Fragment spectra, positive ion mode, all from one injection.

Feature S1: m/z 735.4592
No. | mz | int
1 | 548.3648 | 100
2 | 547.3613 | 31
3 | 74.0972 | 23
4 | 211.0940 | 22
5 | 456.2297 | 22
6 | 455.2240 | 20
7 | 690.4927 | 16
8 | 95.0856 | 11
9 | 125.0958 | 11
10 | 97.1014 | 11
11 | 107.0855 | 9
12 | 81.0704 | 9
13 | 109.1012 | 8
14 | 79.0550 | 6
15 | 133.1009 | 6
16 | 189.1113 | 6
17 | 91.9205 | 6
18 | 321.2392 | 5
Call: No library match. Formula: undetermined. By mass alone: 109.1012 C8H13+, 107.0855 C8H11+, 97.1014 C7H13+, 95.0856 C7H11+, 81.0704 C6H9+. Retention time: 13.9 min.

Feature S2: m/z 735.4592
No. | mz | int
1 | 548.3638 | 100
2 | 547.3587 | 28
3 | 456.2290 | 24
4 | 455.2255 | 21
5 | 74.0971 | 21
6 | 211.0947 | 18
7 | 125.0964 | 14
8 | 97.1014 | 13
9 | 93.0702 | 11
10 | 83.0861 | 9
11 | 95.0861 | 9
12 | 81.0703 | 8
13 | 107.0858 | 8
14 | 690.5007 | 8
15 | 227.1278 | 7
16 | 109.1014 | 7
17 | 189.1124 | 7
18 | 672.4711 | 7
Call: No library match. Formula: undetermined. By mass alone: 125.0964 C8H13O+, 109.1014 C8H13+, 107.0858 C8H11+, 97.1014 C7H13+, 95.0861 C7H11+, 93.0702 C7H9+, 83.0861 C6H11+, 81.0703 C6H9+. Retention time: 13.9 min.

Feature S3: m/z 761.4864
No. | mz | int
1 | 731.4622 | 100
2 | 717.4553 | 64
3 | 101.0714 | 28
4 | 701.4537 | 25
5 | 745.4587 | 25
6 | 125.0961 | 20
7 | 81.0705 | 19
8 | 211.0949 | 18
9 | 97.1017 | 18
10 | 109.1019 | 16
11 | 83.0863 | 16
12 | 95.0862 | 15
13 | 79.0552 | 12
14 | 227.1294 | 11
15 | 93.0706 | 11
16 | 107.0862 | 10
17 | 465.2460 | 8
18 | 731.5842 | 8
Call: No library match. Formula: undetermined. By mass alone: 125.0961 C8H13O+, 107.0862 C8H11+, 101.0714 C4H9N2O+, 97.1017 C7H13+, 93.0706 C7H9+, 81.0705 C6H9+. Retention time: 14.0 min.

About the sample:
MS platform: Q Exactive
Run type: medium control
Extract: ethyl acetate
Medium: OBA agar
Title: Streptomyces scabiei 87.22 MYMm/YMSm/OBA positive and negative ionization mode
Tags: plant pathogen Streptomyces scabiei
MassIVE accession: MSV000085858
